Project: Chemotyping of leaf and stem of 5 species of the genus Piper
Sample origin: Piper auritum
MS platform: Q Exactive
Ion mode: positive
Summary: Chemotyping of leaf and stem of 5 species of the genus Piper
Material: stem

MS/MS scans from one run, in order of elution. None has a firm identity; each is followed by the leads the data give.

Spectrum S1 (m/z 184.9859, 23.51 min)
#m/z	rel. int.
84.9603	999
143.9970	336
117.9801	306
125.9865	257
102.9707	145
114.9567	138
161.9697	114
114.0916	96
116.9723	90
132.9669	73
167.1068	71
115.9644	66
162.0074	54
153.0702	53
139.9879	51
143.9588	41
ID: Likely inorganic or metal-containing ion. Estimated probability 0.80.

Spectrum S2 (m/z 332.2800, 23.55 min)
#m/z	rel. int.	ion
191.1795	999
135.1170	951	C10H15+ (C8H23NO4 lost)
95.0861	345	C7H11+
153.1275	317	C10H17O+ (C8H21NO3 lost)
109.1016	227	C8H13+
121.1015	223	C9H13+
107.0859	194	C8H11+
83.0862	166	C6H11+
149.1327	120	C11H17+ (C7H21NO4 lost)
209.1900	101
97.0654	87	C6H9O+
93.0704	76	C7H9+
69.0705	70	C5H9+
57.0706	53	C4H9+
107.0707	53	C4H11O3+
98.9846	48
297.2420	47	C18H33O3+ (H2O + NH3 lost)
125.0966	43	C8H13O+
ID: Ion C18H38NO4+, likely [M+NH4]+ of C18H34O4; structure open. Estimated probability 0.89.
Ranked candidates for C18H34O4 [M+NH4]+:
- CC(C)CC(C)(C#CC(C)(CC(C)C)OCCO)OCCO, p=0.29
- something else, p=0.71

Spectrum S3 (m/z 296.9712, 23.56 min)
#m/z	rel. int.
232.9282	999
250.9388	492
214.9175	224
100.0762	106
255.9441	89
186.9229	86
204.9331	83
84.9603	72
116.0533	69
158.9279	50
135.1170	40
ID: Likely inorganic or metal-containing ion. Estimated probability 0.80.

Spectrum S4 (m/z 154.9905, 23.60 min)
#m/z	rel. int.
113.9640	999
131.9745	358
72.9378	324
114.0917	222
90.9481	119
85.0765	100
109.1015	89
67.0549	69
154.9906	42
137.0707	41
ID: Probably not a sample metabolite as such: iron adduct ion, FeC4H7N2O+. Estimated probability 0.96.

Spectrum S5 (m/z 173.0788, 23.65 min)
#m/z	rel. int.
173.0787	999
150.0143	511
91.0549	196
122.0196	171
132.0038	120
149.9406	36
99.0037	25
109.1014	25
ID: Composition C6H14NaO4+; not identified further. This ion alone may not settle the call.

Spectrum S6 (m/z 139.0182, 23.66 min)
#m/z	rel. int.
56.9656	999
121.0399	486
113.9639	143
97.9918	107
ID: Probably not a sample metabolite as such: calcium adduct ion, CaC4H7N2O+. Estimated probability 0.92.

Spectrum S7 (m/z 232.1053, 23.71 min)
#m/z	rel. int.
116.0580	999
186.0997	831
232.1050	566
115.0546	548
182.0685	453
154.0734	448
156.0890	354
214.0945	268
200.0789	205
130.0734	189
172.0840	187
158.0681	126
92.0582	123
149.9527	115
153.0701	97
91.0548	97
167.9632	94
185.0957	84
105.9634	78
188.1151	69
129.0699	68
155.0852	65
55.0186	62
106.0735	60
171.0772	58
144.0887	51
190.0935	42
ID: Composition C14H15O3+; not identified further. What was isolated is the M+1 isotope of that ion.

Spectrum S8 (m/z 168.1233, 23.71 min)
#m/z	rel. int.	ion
84.9603	999
89.0603	834	C4H9O2+ (C2H9NO2 lost)
151.0966	536	C6H15O4+ (NH3 lost)
85.9636	214
102.9707	166
133.0862	126	C6H13O3+ (H2O + NH3 lost)
107.0705	56	C4H11O3+ (C2H7NO lost)
126.9722	46
120.9817	45
143.9968	41
ID: Ion C6H18NO4+, likely [M+NH4]+ of C6H14O4; structure open. Estimated probability 1.00.
Ranked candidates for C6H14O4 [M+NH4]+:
- Triethylene glycol, OCCOCCOCCO, p=0.53
- something else, p=0.47

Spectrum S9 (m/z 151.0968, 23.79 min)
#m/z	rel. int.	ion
89.0603	999	C4H9O2+ (C2H6O2 lost)
81.0341	542	C5H5O+ (CH10O3 lost)
128.0195	387
81.0705	157
69.0707	155	C5H9+ (CH6O4 lost)
95.0498	141
87.0046	137
100.0249	125
67.0550	95	C5H7+ (CH8O4 lost)
53.0394	90	C4H5+ (C2H10O4 lost)
110.0091	76
146.0300	66
105.0038	56
110.0203	52
83.0498	51	C5H7O+ (CH8O3 lost)
107.0861	50
ID: Ion C6H15O4+, likely [M+H]+ of C6H14O4; structure open. Estimated probability 0.90.
Ranked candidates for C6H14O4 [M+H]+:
- Triethylene glycol, OCCOCCOCCO, p=0.46
- 1-[2-(1-hydroxyethoxy)ethoxy]ethanol, CC(O)OCCOC(C)O, p=0.06
- something else, p=0.48

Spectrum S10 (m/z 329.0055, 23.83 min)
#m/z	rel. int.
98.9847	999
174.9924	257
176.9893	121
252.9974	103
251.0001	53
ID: Ion formula probably C9H19Cl3O4P+. What was isolated is the M+2 isotope of that ion.

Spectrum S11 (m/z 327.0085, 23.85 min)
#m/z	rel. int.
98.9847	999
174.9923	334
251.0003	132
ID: Ion formula probably C9H19Cl3O4P+.

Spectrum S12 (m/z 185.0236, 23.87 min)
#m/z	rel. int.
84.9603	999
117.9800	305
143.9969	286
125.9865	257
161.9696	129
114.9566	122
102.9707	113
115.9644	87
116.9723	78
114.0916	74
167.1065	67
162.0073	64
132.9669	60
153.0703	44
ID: Likely inorganic or metal-containing ion. Estimated probability 0.80.

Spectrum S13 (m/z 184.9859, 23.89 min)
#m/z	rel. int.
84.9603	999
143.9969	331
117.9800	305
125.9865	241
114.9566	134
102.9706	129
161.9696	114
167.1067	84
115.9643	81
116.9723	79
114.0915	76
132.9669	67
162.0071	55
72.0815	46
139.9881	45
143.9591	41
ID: Likely inorganic or metal-containing ion. Estimated probability 0.80.

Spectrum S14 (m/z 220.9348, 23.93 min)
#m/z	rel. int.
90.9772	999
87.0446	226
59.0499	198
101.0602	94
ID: No confident match or formula.

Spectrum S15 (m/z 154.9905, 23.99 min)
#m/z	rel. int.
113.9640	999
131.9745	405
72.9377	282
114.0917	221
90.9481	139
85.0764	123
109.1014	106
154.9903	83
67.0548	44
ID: Probably not a sample metabolite as such: iron adduct ion, FeC4H7N2O+. Estimated probability 0.96.
